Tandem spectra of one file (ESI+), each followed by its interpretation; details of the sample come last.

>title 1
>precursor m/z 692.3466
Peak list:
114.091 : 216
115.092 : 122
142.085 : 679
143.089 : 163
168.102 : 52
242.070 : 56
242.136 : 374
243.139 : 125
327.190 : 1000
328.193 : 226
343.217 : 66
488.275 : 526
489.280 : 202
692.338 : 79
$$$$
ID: Best ion formula, uncertain: C37H50N5O6S+. Another ion of the same compound would help confirm this. Estimated probability 0.67. Eluted at 246 s.
Peak formulas, by exact mass: 114.091 = C6H12NO+ | 168.102 = C9H14NO2+ | 242.136 = C10H18N4O3+•

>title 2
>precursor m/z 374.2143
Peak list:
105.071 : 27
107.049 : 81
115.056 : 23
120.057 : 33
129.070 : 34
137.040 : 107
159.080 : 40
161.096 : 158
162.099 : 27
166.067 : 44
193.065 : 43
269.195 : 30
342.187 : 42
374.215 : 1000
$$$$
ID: Mass differences fit CH4O to 342.187. Low-mass fragments fit 129.070 C10H9+, 107.049 C7H7O+, 105.071 C8H9+. Eluted at 253 s.

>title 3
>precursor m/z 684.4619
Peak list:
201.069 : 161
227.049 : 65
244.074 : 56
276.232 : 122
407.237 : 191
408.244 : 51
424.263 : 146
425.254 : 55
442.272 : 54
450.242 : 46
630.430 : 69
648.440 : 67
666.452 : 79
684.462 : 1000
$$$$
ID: Mass differences fit H2O to 666.452, 2 H2O to 648.440, 3 H2O to 630.430. Ranked ion formulas (unconfirmed): C37H67NO8P+ 0.75; C44H62NO5+ 0.22. If right, neutral C37H66NO8P, [M+H]+. Under C37H67NO8P+: fragment formulas: 666.452 C37H65NO7P+, 648.440 C37H63NO6P+, 630.430 C37H61NO5P+, 442.272 C23H41NO5P+, 424.263 C23H39NO4P+, 407.237 C23H36O4P+, 276.232 C18H30NO+, 244.074 C10H15NO4P+, 201.069 C16H9+. Eluted at 260 s.

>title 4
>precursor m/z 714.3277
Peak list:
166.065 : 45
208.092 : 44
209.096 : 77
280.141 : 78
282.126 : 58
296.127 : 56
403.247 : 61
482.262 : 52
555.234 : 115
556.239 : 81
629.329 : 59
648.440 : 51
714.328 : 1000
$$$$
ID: Ion C37H49N5NaO6S+, likely [M+Na]+ of C37H49N5O6S; structure open. This scan alone may not settle the call. Estimated probability 0.71. Eluted at 286 s.
Peak formulas, by exact mass: 208.092 = C6H14N3O5+ | 714.328 = C37H49N5NaO6S+ (precursor)

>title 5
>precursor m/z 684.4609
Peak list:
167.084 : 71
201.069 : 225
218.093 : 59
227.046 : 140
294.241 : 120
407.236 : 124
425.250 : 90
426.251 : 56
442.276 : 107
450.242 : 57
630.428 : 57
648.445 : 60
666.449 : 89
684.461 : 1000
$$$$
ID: Mass differences fit H2O to 666.449, 3 H2O to 630.428. Eluted at 295 s.

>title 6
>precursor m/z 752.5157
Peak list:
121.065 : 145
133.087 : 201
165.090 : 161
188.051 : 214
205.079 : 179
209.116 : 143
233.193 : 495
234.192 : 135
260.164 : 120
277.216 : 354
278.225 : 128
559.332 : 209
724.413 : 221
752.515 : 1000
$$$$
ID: Best ion formula, uncertain: C38H74NO13+. Another ion of the same compound would help confirm this. Estimated probability 0.80. Eluted at 319 s.
Peak formulas, by exact mass: 121.065 = C8H9O+ | 133.087 = C6H13O3+ | 165.090 = C10H13O2+ | 209.116 = C12H17O3+ | 260.164 = C16H22NO2+ | 277.216 = C18H29O2+ | 278.225 = C18H30O2+• | 559.332 = C25H51O13+ (C13H23N lost) | 752.515 = C38H74NO13+ (precursor)

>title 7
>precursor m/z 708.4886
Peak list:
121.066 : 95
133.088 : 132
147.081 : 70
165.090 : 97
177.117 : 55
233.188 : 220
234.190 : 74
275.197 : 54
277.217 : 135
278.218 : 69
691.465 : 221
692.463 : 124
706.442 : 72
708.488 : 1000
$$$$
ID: Best ion formula, uncertain: C36H70NO12+. This scan alone may not settle the call. Eluted at 321 s.

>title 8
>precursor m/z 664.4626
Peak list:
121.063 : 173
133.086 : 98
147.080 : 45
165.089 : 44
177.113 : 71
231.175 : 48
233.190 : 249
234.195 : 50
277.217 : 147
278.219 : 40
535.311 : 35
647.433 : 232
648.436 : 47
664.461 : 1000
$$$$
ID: [M+NH4]+ of C34H62O11; best candidate, uncertain: Oxtoxynol-10, CC(C)(C)CC(C)(C)c1ccc(OCCOCCOCCOCCOCCOCCOCCOCCOCCOCCO)cc1. Likely class: Benzene and substituted derivatives. Estimated probability 0.57. Eluted at 324 s.
Chance of each structure for C34H62O11 [M+NH4]+: Oxtoxynol-10, CC(C)(C)CC(C)(C)c1ccc(OCCOCCOCCOCCOCCOCCOCCOCCOCCOCCO)cc1 57% | CCCCCCCCc1ccc(OCCOCCOCCOCCOCCOCCOCCOCCOCCOCCO)cc1 10% | CCCCCC(C)(C)c1ccc(OCCOCCOCCOCCOCCOCCOCCOCCOCCOCCO)cc1 4% | other 29%
Peak formulas, by exact mass: 133.086 = C6H13O3+ | 147.080 = C10H11O+ | 177.113 = C8H17O4+ | 231.175 = C16H23O+ | 233.190 = C16H25O+ | 277.217 = C18H29O2+ | 535.311 = C26H47O11+ (C8H19N lost) | 647.433 = C34H63O11+ (NH3 lost) | 664.461 = C34H66NO11+ (precursor)

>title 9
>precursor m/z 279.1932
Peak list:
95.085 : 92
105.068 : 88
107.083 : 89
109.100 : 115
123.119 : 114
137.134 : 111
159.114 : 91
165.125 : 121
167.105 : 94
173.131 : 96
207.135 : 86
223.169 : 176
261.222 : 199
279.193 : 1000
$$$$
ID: Best ion formula, uncertain: C15H28NaO3+. Estimated probability 0.55. Eluted at 324 s.
Peak formulas, by exact mass: 95.085 = C7H11+ (C8H17NaO3 lost) | 109.100 = C8H13+ (C7H15NaO3 lost) | 165.125 = C9H18NaO+ (C6H10O2 lost) | 167.105 = C8H16NaO2+ (C7H12O lost) | 207.135 = C11H20NaO2+ (C4H8O lost) | 223.169 = C14H23O2+ (CH5NaO lost) | 279.193 = C15H28NaO3+ (precursor)

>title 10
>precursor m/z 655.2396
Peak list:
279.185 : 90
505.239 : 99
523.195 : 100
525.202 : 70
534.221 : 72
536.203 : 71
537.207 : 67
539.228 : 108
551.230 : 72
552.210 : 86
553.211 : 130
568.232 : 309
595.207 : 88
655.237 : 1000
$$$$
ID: Mass differences fit C5H8O4 to 523.195. Eluted at 328 s.

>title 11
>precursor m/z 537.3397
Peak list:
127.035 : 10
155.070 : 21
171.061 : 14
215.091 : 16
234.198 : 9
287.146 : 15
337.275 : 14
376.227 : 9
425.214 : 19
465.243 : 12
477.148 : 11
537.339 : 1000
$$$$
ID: [M+Na]+ of C28H50O8, probably CC(C)(C)CC(C)(C)c1ccc(OCCOCCOCCOCCOCCOCCOCCO)cc1. Estimated probability 0.70. Eluted at 329 s.
Chance of each structure for C28H50O8 [M+Na]+: CC(C)(C)CC(C)(C)c1ccc(OCCOCCOCCOCCOCCOCCOCCO)cc1 70% | other 30%
Peak formulas, by exact mass: 155.070 = C8H11O3+ | 215.091 = C10H15O5+ | 234.198 = C16H26O+• | 287.146 = C12H24NaO6+ | 337.275 = C21H37O3+ | 425.214 = C20H34NaO8+ (C8H16 lost) | 465.243 = C23H38NaO8+ (C5H12 lost) | 537.339 = C28H50NaO8+ (precursor)

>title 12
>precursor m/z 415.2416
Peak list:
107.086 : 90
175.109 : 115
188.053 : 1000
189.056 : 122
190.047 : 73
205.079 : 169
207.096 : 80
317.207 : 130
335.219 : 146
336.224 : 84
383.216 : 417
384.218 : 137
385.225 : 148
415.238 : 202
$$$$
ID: Mass differences fit CH4O to 383.216. Low-mass fragments fit 107.086 C8H11+. Eluted at 344 s.

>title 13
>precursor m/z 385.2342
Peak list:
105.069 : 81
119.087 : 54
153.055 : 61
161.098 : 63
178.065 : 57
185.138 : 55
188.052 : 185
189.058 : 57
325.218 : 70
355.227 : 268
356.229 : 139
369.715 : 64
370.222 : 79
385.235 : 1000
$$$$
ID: Best ion formula, uncertain: C22H34NaO4+. Eluted at 355 s.

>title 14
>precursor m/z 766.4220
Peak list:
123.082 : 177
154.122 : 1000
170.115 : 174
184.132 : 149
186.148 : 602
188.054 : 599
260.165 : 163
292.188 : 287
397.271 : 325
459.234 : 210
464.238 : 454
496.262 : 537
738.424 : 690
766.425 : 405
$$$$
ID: Mass differences fit CO to 738.424. Eluted at 356 s.

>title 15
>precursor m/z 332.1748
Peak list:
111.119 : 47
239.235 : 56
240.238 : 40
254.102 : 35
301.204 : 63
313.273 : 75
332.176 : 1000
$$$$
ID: The ion is C18H28ClNNaO+. Another ion of the same compound would help confirm this. Eluted at 381 s.

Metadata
Organism: Cyanobacteria
Mass spectrometer: maXis
Dataset: Cyanobacteria Plate 32 33 34
Tags: cyanobacterial extracts
